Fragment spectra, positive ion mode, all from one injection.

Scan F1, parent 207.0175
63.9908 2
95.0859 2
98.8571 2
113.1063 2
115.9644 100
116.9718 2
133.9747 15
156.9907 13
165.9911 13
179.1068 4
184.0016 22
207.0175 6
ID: Reads as inorganic or metal-containing ion. Confidence 0.80. RT = 862 s

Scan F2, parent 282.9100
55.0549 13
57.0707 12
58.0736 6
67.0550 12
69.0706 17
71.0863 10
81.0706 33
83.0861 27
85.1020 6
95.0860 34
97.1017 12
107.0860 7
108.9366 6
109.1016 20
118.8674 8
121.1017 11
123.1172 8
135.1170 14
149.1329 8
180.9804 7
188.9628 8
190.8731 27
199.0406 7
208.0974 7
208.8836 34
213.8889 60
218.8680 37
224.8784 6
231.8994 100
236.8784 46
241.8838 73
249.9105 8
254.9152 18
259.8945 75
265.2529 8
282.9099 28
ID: Reads as inorganic or metal-containing ion. Confidence 0.80. RT = 863 s

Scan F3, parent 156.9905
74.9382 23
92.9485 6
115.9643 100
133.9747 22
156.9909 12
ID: Reads as inorganic or metal-containing ion. Confidence 0.80. RT = 864 s

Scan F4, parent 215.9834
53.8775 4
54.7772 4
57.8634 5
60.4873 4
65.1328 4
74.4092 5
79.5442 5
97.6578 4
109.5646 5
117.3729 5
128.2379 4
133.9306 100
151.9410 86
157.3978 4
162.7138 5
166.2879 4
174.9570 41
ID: Reads as inorganic or metal-containing ion. Confidence 0.80. RT = 864 s

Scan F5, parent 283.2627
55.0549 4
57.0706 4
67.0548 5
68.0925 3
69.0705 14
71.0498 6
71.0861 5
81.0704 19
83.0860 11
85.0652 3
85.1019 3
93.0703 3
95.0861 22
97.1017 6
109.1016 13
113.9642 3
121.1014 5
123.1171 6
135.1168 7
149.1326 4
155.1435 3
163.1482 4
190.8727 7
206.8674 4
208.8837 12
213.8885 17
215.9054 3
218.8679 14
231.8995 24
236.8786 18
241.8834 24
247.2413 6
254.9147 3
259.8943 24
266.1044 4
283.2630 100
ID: Ion formula probably C18H35O2+. RT = 867 s

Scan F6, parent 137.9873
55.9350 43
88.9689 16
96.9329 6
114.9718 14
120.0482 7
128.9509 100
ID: Reads as inorganic or metal-containing ion. Confidence 0.80. RT = 869 s

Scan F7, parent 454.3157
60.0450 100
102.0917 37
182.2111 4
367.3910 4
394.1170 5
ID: Ion formula probably C25H44NO6+. Confidence 0.54. RT = 869 s.
Possible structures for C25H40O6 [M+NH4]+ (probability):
  Simvastatin acid, CCC(C)(C)C(=O)OC1CC(C)C=C2C=CC(C)C(CCC(O)CC(O)CC(=O)O)C21: 0.11
  something else: 0.89
Peaks:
  60.0450 C2H6NO+
  102.0917 C5H12NO+

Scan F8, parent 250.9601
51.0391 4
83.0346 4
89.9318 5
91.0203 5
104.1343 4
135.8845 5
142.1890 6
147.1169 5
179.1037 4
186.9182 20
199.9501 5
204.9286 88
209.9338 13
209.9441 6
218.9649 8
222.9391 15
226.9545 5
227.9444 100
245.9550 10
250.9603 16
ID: Reads as inorganic or metal-containing ion. Confidence 0.80. RT = 870 s

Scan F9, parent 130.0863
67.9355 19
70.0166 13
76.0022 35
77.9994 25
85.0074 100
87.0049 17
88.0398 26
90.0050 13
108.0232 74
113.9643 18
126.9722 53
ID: Composition C6H12NO2+; not identified further. Possibly formed in the source. Much of the strong signal is not assigned to this ion. RT = 871 s

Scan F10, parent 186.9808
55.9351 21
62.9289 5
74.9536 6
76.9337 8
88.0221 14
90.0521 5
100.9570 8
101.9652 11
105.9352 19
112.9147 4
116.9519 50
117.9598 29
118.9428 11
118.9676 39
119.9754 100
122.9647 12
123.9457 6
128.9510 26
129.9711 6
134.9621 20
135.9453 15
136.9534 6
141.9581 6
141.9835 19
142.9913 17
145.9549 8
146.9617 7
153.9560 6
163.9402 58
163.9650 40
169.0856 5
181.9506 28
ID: Reads as inorganic or metal-containing ion. Confidence 0.80. RT = 872 s

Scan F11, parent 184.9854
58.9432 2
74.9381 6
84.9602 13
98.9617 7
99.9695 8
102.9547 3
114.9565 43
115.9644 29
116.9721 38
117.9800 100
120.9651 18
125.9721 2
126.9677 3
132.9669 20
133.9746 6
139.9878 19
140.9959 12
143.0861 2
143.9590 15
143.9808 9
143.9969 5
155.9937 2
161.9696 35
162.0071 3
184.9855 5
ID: Reads as inorganic or metal-containing ion. Confidence 0.80. RT = 872 s

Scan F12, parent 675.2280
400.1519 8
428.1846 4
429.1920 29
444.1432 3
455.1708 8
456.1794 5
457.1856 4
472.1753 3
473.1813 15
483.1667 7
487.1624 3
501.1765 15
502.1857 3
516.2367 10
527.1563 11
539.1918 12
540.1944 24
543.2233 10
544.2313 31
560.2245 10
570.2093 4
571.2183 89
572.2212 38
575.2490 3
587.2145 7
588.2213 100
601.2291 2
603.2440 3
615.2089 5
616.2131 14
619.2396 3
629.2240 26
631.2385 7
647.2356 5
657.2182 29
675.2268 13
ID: Precursor loses H2O to 657.2182, CH2O2 to 629.2240. RT = 872 s

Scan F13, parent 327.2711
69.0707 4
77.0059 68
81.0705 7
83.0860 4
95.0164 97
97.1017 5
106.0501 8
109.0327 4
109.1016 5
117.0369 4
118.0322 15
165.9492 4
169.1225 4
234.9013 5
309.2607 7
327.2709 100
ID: Small ions: 106.0501 C3H8NO3+, 97.1017 C7H13+, 81.0705 C6H9+. RT = 873 s

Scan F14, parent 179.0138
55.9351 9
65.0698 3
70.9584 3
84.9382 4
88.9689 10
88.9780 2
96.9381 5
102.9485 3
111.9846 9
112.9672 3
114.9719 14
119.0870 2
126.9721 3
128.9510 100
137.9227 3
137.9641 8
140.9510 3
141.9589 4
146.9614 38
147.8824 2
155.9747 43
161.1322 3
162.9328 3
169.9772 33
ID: Reads as inorganic or metal-containing ion. Confidence 0.80. RT = 873 s

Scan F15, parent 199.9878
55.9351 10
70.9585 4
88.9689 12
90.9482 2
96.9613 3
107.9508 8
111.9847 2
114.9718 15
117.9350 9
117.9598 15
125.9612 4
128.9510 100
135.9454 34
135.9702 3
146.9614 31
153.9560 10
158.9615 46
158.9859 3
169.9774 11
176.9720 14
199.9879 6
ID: Reads as inorganic or metal-containing ion. Confidence 0.80. RT = 874 s

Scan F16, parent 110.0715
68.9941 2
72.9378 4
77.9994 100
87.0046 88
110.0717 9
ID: Ion formula probably C5H8N3+. Possibly formed in the source. Much of the strong signal is not assigned to this ion. RT = 874 s

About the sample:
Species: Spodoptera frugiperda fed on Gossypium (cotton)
MS platform: Q Exactive
Preparation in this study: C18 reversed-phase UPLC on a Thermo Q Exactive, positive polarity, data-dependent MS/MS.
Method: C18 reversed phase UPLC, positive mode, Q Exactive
Material: larval midgut content
Dataset: Massive Cotton pos gutcontent faeces
